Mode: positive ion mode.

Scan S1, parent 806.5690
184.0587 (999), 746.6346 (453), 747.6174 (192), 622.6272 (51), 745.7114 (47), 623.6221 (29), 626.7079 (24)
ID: Best ion formula, uncertain: C46H81NO8P+. This scan alone may not settle the call. Eluted at 18.1 min.

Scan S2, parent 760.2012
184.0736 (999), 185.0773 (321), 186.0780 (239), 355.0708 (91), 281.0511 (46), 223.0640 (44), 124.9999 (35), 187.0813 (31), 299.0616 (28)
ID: Likely siloxane background ion. This scan alone may not settle the call. Eluted at 18.2 min.

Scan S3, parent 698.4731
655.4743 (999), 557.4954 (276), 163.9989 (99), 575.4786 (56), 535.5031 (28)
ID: The ion is C36H70NNaO8P+. This scan alone may not settle the call. Some main peaks are unassigned, so the spectrum may be mixed. Eluted at 18.2 min.

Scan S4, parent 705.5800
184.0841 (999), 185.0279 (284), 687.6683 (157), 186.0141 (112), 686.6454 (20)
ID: Best ion formula, uncertain: C40H82O7P+. This scan alone may not settle the call. Eluted at 18.3 min.

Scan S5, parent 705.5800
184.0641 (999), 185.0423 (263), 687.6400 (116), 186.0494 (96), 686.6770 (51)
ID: Best ion formula, uncertain: C40H82O7P+. This scan alone may not settle the call. Eluted at 18.5 min.

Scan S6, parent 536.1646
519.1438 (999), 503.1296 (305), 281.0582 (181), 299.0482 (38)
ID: Likely siloxane background ion. This scan alone may not settle the call. Eluted at 18.9 min.

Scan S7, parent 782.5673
184.0258 (999), 723.4981 (881, C41H72O8P+ loss of C3H9N), 722.5281 (339, C42H75O7P+•), 598.5031 (85), 599.5312 (80), 721.6447 (52), 597.5503 (30), 496.4203 (20)
ID: The ion is C44H81NO8P+. Likely class: Glycerophospholipids. This scan alone may not settle the call. Eluted at 19.1 min.

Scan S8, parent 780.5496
146.9819 (999, C2H5NaO4P+), 597.4853 (900), 575.5035 (489), 721.4795 (200, C39H71NaO8P+ loss of C3H9N), 184.0733 (87), 465.2381 (69, C23H39NaO6P+), 780.5486 (56, precursor), 502.3315 (25), 239.2355 (23), 263.2375 (22), 95.0850 (20)
ID: C42H80NNaO8P+; most likely C42H80NO8P as [M+Na]+. No structure assigned. Likely class: Glycerophospholipids. Eluted at 19.2 min.

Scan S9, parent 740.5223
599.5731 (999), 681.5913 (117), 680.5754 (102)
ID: The ion is C41H75NO8P+. This scan alone may not settle the call. Some main peaks are unassigned, so the spectrum may be mixed. Eluted at 19.5 min.

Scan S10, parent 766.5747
184.0754 (999, C12H10NO+), 625.5983 (255), 526.3802 (108, C30H55O5P+•), 480.3936 (22)
ID: Best ion formula, uncertain: C44H81NO7P+. Likely class: Glycerophospholipids. Eluted at 19.7 min.

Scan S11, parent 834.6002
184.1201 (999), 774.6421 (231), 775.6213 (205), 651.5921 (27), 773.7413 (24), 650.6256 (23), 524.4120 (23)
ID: Best ion formula, uncertain: C48H85NO8P+. Some main peaks are unassigned, so the spectrum may be mixed. Eluted at 20.3 min.

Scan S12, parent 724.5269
364.2644 (999, C25H34NO+), 361.3010 (271), 706.5463 (160), 583.5322 (23), 266.2920 (20)
ID: Best ion formula, uncertain: C41H75NO7P+. Likely class: Glycerophospholipids. This scan alone may not settle the call. Eluted at 20.3 min.

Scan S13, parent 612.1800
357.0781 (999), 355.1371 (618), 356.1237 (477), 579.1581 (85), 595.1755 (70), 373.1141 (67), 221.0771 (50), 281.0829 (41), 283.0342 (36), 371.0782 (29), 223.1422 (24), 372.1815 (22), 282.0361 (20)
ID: Likely siloxane background ion. This scan alone may not settle the call. Eluted at 20.5 min.

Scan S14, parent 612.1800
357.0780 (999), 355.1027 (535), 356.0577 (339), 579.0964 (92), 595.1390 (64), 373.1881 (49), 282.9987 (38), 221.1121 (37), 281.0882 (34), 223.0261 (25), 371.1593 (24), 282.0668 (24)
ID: Likely siloxane background ion. This scan alone may not settle the call. Eluted at 20.7 min.

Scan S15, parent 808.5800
625.5168 (999), 749.5099 (637, C41H75NaO8P+ loss of C3H9N), 146.9820 (577, C2H5NaO4P+), 808.5845 (422, precursor), 603.5353 (316), 184.0734 (32), 465.2387 (31)
ID: Best ion formula, uncertain: C44H84NNaO8P+. Likely class: Glycerophospholipids. Eluted at 21.0 min.

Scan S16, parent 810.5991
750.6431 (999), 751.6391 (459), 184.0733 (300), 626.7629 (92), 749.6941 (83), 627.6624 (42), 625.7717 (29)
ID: Best ion formula, uncertain: C46H85NO8P+. Some main peaks are unassigned, so the spectrum may be mixed. Eluted at 21.0 min.

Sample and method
Organism: Homo sapiens
MS platform: LTQ Velos ETD
Study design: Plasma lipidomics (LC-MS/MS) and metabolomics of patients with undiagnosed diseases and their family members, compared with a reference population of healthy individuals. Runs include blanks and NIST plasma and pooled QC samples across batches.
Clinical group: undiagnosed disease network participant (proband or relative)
Material: blood plasma
Method: LC-MS/MS lipidomics, positive mode
Title: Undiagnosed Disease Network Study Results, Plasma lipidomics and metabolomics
